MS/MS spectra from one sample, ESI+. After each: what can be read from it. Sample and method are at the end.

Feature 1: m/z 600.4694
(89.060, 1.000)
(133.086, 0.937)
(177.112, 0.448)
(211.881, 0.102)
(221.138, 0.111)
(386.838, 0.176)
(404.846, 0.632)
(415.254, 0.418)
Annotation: Likely Polidocanol, CCCCCCCCCCCCOCCOCCOCCOCCOCCOCCOCCOCCOCCO or a close isomer (C30H62O10, [M+NH4]+). Class: Organooxygen compounds. Estimated probability 0.87.
Peak formulas, by exact mass: m/z 89.060 C4H9O2+ | m/z 133.086 C6H13O3+ | m/z 177.112 C8H17O4+ | m/z 221.138 C10H21O5+ | m/z 415.254 C18H39O10+
Structure candidates for C30H62O10 [M+NH4]+, most likely first: Polidocanol, CCCCCCCCCCCCOCCOCCOCCOCCOCCOCCOCCOCCOCCO: 0.87 | none of these: 0.13

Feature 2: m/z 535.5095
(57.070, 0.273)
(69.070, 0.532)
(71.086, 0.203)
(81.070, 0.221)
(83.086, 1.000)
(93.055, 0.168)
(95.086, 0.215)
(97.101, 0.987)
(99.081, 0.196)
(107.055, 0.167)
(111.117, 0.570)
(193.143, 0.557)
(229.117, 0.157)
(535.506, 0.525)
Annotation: Ranked ion formulas (unconfirmed): C35H67O3+ 0.80. Assuming C35H67O3+: peaks explained: 111.117 C8H15+, 99.081 C6H11O+, 97.101 C7H13+, 95.086 C7H11+, 93.055 C3H9O3+, 83.086 C6H11+, 81.070 C6H9+, 71.086 C5H11+, 69.070 C5H9+, 57.070 C4H9+.

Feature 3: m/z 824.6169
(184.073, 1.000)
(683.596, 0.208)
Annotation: Ion formula probably C47H87NO8P+. A better scan would help confirm this. Estimated probability 0.81.
Peak formulas, by exact mass: m/z 184.073 C5H15NO4P+ | m/z 683.596 C45H79O4+

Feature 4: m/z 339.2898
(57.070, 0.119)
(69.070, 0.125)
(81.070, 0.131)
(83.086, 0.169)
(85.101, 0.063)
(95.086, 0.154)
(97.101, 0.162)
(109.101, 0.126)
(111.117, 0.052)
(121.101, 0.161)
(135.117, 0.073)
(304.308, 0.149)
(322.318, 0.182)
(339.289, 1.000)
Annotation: The ion is C21H39O3+. Class: Glycerolipids. May be an in-source fragment. Estimated probability 1.00.
Peak formulas, by exact mass: m/z 57.070 C4H9+ | m/z 69.070 C5H9+ | m/z 81.070 C6H9+ | m/z 83.086 C6H11+ | m/z 85.101 C6H13+ | m/z 95.086 C7H11+ | m/z 97.101 C7H13+ | m/z 109.101 C8H13+ | m/z 111.117 C8H15+ | m/z 121.101 C9H13+ | m/z 135.117 C10H15+ | m/z 339.289 precursor

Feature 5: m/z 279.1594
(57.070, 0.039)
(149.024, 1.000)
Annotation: Tentatively MEHP, CCCCC(CC)COC(=O)c1ccccc1C(=O)O (C16H22O4, [M+H]+). Class: Benzene and substituted derivatives. Estimated probability 0.65.
Peak formulas, by exact mass: m/z 149.024 C8H5O3+
Structure candidates for C16H22O4 [M+H]+, most likely first: MEHP, CCCCC(CC)COC(=O)c1ccccc1C(=O)O: 0.65 | Octyl hydrogen phthalate, CCCCCCCCOC(=O)c1ccccc1C(=O)O: 0.04 | none of these: 0.31

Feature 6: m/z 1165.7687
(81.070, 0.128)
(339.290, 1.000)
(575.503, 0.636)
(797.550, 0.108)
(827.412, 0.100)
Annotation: Tentatively CCCC=CCC=CCCCCCCCC(=O)OC(COC(=O)CCCCCCCCCCCCCCCCC)COP(=O)(O)OCC(O)COP(=O)(O)OCC(O)COC(=O)CCCCCCCC=CCCCCCCCC or a related isomer (C61H114O16P2, [M+H]+). Class: Glycerophospholipids. Estimated probability 0.51.
Peak formulas, by exact mass: m/z 81.070 C6H9+ | m/z 339.290 C21H39O3+ | m/z 797.550 C41H83O10P2+ | m/z 827.412 C38H69O15P2+
Structure candidates for C61H114O16P2 [M+H]+, most likely first: CCCCCCC=CCCCCCCCCCC(=O)OCC(O)COP(=O)(O)OCC(O)COP(=O)(O)OCC(COC(=O)CCCCCCCC=CCCCCCC)OC(=O)CCCCCCCCCC=CCCCCCC: 0.12 | CCCCCCC=CCCCCCCCC(=O)OC(COC(=O)CCCCCCCC=CCCCCCCCC)COP(=O)(O)OCC(O)COP(=O)(O)OCC(O)COC(=O)CCCCCCCC=CCCCCCCCC: 0.07 | CCCC=CCC=CCCCCCCCC(=O)OC(COC(=O)CCCCCCCCCCCCCCCCC)COP(=O)(O)OCC(O)COP(=O)(O)OCC(O)COC(=O)CCCCCCCC=CCCCCCCCC: 0.06 | CCCCCCC=CCCCCCCCCCC(=O)OCC(O)COP(=O)(O)OCC(O)COP(=O)(O)OCC(COC(=O)CCCCCCCC=CCCCCCC)OC(=O)CCCCCCCC=CCCCCCCCC: 0.03 | none of these: 0.72

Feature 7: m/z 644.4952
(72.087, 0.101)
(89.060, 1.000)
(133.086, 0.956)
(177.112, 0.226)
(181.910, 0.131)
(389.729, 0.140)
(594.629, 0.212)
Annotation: Ion C32H70NO11+, likely [M+NH4]+ of C32H66O11; structure open. Class: Organooxygen compounds. Estimated probability 0.85.
Peak formulas, by exact mass: m/z 89.060 C4H9O2+ | m/z 133.086 C6H13O3+ | m/z 177.112 C8H17O4+
Structure candidates for C32H66O11 [M+NH4]+, most likely first: CCCCCCCCCCCCOCCOCCOCCOCCOCCOCCOCCOCCOCCOCCO: 0.37 | CC(C)CC(C)CC(CC(C)C)OCCOCCOCCOCCOCCOCCOCCOCCOCCOCCO: 0.06 | CCCCCCCCCCC(C)OCCOCCOCCOCCOCCOCCOCCOCCOCCOCCO (in silico): 0.04 | none of these: 0.53

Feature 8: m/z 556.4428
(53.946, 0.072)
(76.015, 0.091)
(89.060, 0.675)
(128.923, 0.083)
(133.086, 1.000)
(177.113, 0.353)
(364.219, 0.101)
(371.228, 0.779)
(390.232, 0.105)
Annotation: Likely Octaethylene glycol monododecyl ether, CCCCCCCCCCCCOCCOCCOCCOCCOCCOCCOCCOCCO or a close isomer (C28H58O9, [M+NH4]+). Class: Organooxygen compounds. Estimated probability 0.74.
Peak formulas, by exact mass: m/z 89.060 C4H9O2+ | m/z 133.086 C6H13O3+ | m/z 177.113 C8H17O4+ | m/z 371.228 C16H35O9+
Structure candidates for C28H58O9 [M+NH4]+, most likely first: Octaethylene glycol monododecyl ether, CCCCCCCCCCCCOCCOCCOCCOCCOCCOCCOCCOCCO: 0.74 | none of these: 0.26

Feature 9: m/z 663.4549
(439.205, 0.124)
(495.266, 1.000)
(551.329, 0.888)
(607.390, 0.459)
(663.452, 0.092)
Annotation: [M+H]+ of C42H63O4P, probably Tris(2,4-di-tert-butylphenyl)phosphate, CC(C)(C)c1ccc(OP(=O)(Oc2ccc(C(C)(C)C)cc2C(C)(C)C)Oc2ccc(C(C)(C)C)cc2C(C)(C)C)c(C(C)(C)C)c1. Class: Organic phosphoric acids and derivatives. Estimated probability 0.80.
Peak formulas, by exact mass: m/z 439.205 C26H32O4P+ | m/z 495.266 C30H40O4P+ | m/z 551.329 C34H48O4P+ | m/z 607.390 C38H56O4P+ | m/z 663.452 precursor
Structure candidates for C42H63O4P [M+H]+, most likely first: Tris(2,4-di-tert-butylphenyl)phosphate, CC(C)(C)c1ccc(OP(=O)(Oc2ccc(C(C)(C)C)cc2C(C)(C)C)Oc2ccc(C(C)(C)C)cc2C(C)(C)C)c(C(C)(C)C)c1: 0.80 | tris(3,5-ditert-butylphenyl) phosphate, CC(C)(C)c1cc(OP(=O)(Oc2cc(C(C)(C)C)cc(C(C)(C)C)c2)Oc2cc(C(C)(C)C)cc(C(C)(C)C)c2)cc(C(C)(C)C)c1: 0.04 | none of these: 0.16

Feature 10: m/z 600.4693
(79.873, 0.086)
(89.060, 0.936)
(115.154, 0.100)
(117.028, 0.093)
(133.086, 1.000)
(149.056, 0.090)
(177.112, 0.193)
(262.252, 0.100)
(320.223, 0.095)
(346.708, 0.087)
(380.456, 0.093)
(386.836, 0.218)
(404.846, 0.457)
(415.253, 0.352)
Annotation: Likely Polidocanol, CCCCCCCCCCCCOCCOCCOCCOCCOCCOCCOCCOCCOCCO or a close isomer (C30H62O10, [M+NH4]+). Class: Organooxygen compounds. Estimated probability 0.85.
Peak formulas, by exact mass: m/z 89.060 C4H9O2+ | m/z 133.086 C6H13O3+ | m/z 177.112 C8H17O4+ | m/z 320.223 C19H30NO3+ | m/z 415.253 C18H39O10+
Structure candidates for C30H62O10 [M+NH4]+, most likely first: Polidocanol, CCCCCCCCCCCCOCCOCCOCCOCCOCCOCCOCCOCCOCCO: 0.85 | none of these: 0.15

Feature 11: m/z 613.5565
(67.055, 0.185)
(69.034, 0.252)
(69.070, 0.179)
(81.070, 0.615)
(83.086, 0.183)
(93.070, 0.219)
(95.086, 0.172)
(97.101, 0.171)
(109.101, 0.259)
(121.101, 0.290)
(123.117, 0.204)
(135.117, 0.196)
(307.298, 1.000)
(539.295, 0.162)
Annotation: Ranked ion formulas (unconfirmed): C41H73O3+ 0.70. If right, neutral C41H72O3, [M+H]+. Assuming C41H73O3+: fragments: 307.298 C21H39O+, 135.117 C10H15+, 123.117 C9H15+, 121.101 C9H13+, 109.101 C8H13+, 97.101 C7H13+, 95.086 C7H11+, 93.070 C7H9+, 83.086 C6H11+, 81.070 C6H9+, 69.070 C5H9+, 69.034 C4H5O+, 67.055 C5H7+.

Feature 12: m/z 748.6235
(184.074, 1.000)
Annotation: Likely the lipid PC O-34:0 (C42H86NO7P, [M+H]+). Estimated probability 0.84.
Peak formulas, by exact mass: m/z 184.074 C5H15NO4P+

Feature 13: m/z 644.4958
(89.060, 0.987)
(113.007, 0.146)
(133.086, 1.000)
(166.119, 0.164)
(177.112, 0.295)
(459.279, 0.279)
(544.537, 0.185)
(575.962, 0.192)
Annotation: Ion C32H70NO11+, likely [M+NH4]+ of C32H66O11; structure open. Class: Organooxygen compounds. Estimated probability 0.87.
Peak formulas, by exact mass: m/z 89.060 C4H9O2+ | m/z 133.086 C6H13O3+ | m/z 177.112 C8H17O4+ | m/z 459.279 C20H43O11+
Structure candidates for C32H66O11 [M+NH4]+, most likely first: CCCCCCCCCCCCOCCOCCOCCOCCOCCOCCOCCOCCOCCOCCO: 0.37 | CC(C)CC(C)CC(CC(C)C)OCCOCCOCCOCCOCCOCCOCCOCCOCCOCCO: 0.06 | CCCCCCCCCCC(C)OCCOCCOCCOCCOCCOCCOCCOCCOCCOCCO (in silico): 0.04 | none of these: 0.53

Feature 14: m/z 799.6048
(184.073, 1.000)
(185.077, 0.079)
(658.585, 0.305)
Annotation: The ion is C45H85NO8P+. Class: Glycerophospholipids. What was isolated is the M+1 isotope of that ion. Estimated probability 0.96.

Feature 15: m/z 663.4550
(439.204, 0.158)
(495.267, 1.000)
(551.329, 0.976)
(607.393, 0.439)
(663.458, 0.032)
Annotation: [M+H]+ of C42H63O4P, probably Tris(2,4-di-tert-butylphenyl)phosphate, CC(C)(C)c1ccc(OP(=O)(Oc2ccc(C(C)(C)C)cc2C(C)(C)C)Oc2ccc(C(C)(C)C)cc2C(C)(C)C)c(C(C)(C)C)c1. Estimated probability 0.80.
Peak formulas, by exact mass: m/z 439.204 C26H32O4P+ | m/z 495.267 C30H40O4P+ | m/z 551.329 C34H48O4P+ | m/z 607.393 C38H56O4P+ | m/z 663.458 precursor
Structure candidates for C42H63O4P [M+H]+, most likely first: Tris(2,4-di-tert-butylphenyl)phosphate, CC(C)(C)c1ccc(OP(=O)(Oc2ccc(C(C)(C)C)cc2C(C)(C)C)Oc2ccc(C(C)(C)C)cc2C(C)(C)C)c(C(C)(C)C)c1: 0.80 | tris(3,5-ditert-butylphenyl) phosphate, CC(C)(C)c1cc(OP(=O)(Oc2cc(C(C)(C)C)cc(C(C)(C)C)c2)Oc2cc(C(C)(C)C)cc(C(C)(C)C)c2)cc(C(C)(C)C)c1: 0.04 | none of these: 0.16

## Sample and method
Organism or sample type: Homo sapiens
MS platform: Thermo Q Exactive Orbitrap
Study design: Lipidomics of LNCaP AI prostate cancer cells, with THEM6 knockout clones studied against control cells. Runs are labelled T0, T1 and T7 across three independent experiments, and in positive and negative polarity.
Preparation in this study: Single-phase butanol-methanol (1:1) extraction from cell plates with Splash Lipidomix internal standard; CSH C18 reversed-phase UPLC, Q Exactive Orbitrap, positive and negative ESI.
Sample: strain: LNCaP AI; extract: butanol-methanol (1:1); material: LNCaP AI cells; method: positive polarity, reversed-phase C18
Title: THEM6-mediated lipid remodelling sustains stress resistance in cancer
